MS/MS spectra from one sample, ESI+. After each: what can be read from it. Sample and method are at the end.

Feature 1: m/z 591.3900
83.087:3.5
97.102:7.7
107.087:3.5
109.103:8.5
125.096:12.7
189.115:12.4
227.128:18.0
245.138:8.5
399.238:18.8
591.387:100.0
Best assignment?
Tentative composition C32H56NaO8+. This spectrum alone may not be enough to confirm it. Estimated probability 0.65. Retention time: 340 s.
Peak formulas, by exact mass: 97.102: C7H13+ | 125.096: C8H13O+ | 227.128: C12H19O4+ | 245.138: C12H21O5+ | 591.387: precursor

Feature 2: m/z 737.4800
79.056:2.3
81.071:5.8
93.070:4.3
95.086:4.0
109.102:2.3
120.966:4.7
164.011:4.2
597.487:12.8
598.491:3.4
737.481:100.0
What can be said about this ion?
Small ions: 109.102 C8H13+, 95.086 C7H11+, 93.070 C7H9+. Retention time: 344 s.

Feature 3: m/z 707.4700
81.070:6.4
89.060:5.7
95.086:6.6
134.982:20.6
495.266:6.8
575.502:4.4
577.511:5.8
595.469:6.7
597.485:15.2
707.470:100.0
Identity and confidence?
The ion is C35H72KO11+. Another ion of the same compound would help confirm this. Estimated probability 0.93. Retention time: 350 s.
Peak formulas, by exact mass: 81.070: C6H9+ | 89.060: C4H9O2+ | 95.086: C7H11+ | 595.469: C34H68KO5+ | 707.470: precursor

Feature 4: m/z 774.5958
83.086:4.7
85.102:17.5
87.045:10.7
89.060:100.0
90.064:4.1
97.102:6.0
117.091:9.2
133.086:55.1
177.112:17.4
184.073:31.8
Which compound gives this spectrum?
Small ions: 117.091 C6H13O2+, 97.102 C7H13+, 89.060 C4H9O2+, 87.045 C4H7O2+, 85.102 C6H13+. Retention time: 351 s.

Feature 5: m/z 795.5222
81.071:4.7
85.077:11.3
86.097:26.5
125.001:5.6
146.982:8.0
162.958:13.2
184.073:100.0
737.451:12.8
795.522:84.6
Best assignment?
Small ions: 86.097 C5H12N+, 85.077 C4H9N2+. Retention time: 352 s.

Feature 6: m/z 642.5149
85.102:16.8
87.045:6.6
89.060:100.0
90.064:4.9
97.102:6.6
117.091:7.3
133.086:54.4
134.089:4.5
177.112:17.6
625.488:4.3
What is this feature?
Tentatively CCCCCCCCCCCCCCCOCCOCCOCCOCCOCCOCCOCCOCCOCCO or a related isomer (C33H68O10, [M+NH4]+). Class: Organooxygen compounds. Estimated probability 0.52. Retention time: 352 s.
Peak formulas, by exact mass: 85.102: C6H13+ | 87.045: C4H7O2+ | 89.060: C4H9O2+ | 97.102: C7H13+ | 117.091: C6H13O2+ | 133.086: C6H13O3+ | 177.112: C8H17O4+ | 625.488: C33H69O10+
Possible structures for C33H68O10 [M+NH4]+ (probability): CCCCCCCCCCCCCCCOCCOCCOCCOCCOCCOCCOCCOCCOCCO: 52% | none of these: 48%

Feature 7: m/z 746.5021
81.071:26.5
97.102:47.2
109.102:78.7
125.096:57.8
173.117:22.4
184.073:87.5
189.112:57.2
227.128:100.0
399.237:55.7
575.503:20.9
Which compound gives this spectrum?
Small ions: 125.096 C8H13O+, 109.102 C8H13+, 97.102 C7H13+, 81.071 C6H9+. Retention time: 353 s.

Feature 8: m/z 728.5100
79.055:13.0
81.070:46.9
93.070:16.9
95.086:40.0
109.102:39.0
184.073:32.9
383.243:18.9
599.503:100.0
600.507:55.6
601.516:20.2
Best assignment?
Small ions: 109.102 C8H13+, 95.086 C7H11+, 93.070 C7H9+, 81.070 C6H9+, 79.055 C6H7+. Retention time: 355 s.

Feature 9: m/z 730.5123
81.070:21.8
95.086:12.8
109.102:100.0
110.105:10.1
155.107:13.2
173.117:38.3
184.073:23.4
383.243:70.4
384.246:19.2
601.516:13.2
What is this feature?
Small ions: 109.102 C8H13+, 95.086 C7H11+, 81.070 C6H9+. Formula candidates: C39H72NO11+ (88% of fragment height). Retention time: 357 s.

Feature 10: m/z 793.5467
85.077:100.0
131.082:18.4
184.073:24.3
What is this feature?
Tentative composition C42H79N2NaO8P+. Another ion of the same compound would help confirm this. Estimated probability 0.61. Retention time: 357 s.
Peak formulas, by exact mass: 85.077: C4H9N2+ | 131.082: C5H11N2O2+

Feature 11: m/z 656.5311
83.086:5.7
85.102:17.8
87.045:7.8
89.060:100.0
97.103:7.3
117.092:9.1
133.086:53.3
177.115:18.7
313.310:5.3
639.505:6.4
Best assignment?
Tentatively CCCCCCCCCCCCCCCCOCCOCCOCCOCCOCCOCCOCCOCCOCCO or a related isomer (C34H70O10, [M+NH4]+). Class: Organooxygen compounds. Estimated probability 0.67. Retention time: 360 s.
Peak formulas, by exact mass: 83.086: C6H11+ | 85.102: C6H13+ | 117.092: C6H13O2+ | 313.310: C20H41O2+ | 639.505: C34H71O10+
Possible structures for C34H70O10 [M+NH4]+ (probability): CCCCCCCCCCCCCCCCOCCOCCOCCOCCOCCOCCOCCOCCOCCO: 67% | none of these: 33%

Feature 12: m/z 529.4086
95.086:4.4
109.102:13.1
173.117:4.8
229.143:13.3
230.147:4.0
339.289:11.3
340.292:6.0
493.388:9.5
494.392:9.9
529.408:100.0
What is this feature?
Tentatively CCCCCCCCCCCCCCCCOCCOCCOCCOCCOCCOCCO or a related isomer (C28H58O7, [M+Na]+). Another ion of the same compound would help confirm this. Estimated probability 0.52. Retention time: 361 s.
Peak formulas, by exact mass: 95.086: C7H11+ | 109.102: C8H13+ | 173.117: C9H17O3+ | 229.143: C12H21O4+ | 339.289: C19H40NaO3+ | 529.408: precursor

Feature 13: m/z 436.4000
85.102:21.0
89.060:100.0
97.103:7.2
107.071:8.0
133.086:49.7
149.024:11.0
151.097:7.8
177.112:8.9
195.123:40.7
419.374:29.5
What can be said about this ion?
[M+NH4]+ of C24H50O5; probably 2-[2-[2-(2-hexadecoxyethoxy)ethoxy]ethoxy]ethanol, CCCCCCCCCCCCCCCCOCCOCCOCCOCCO or a near isomer. Class: Organooxygen compounds. Estimated probability 0.72. Retention time: 362 s.
Peak formulas, by exact mass: 85.102: C6H13+ | 107.071: C4H11O3+ | 151.097: C6H15O4+ | 195.123: C8H19O5+ | 419.374: C24H51O5+
Possible structures for C24H50O5 [M+NH4]+ (probability): 2-[2-[2-(2-hexadecoxyethoxy)ethoxy]ethoxy]ethanol, CCCCCCCCCCCCCCCCOCCOCCOCCOCCO: 72% | none of these: 28%

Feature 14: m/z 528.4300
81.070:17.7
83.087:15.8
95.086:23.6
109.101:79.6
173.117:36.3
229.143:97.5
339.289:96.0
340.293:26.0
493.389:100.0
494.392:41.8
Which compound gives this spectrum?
Small ions: 109.101 C8H13+, 95.086 C7H11+, 81.070 C6H9+. Retention time: 362 s.

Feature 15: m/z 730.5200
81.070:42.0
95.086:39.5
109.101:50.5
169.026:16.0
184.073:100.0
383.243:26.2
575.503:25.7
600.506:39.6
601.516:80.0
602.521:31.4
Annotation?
Small ions: 109.101 C8H13+, 95.086 C7H11+, 81.070 C6H9+. Retention time: 363 s.

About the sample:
Organism or sample type: Zea mays
Mass spectrometer: Q-Exactive
Method: Q-Exactive LC-MS/MS
Health: infected
Title: 3D-Maize I
Tags: Maize, Metabolomics, LC-MS/MS
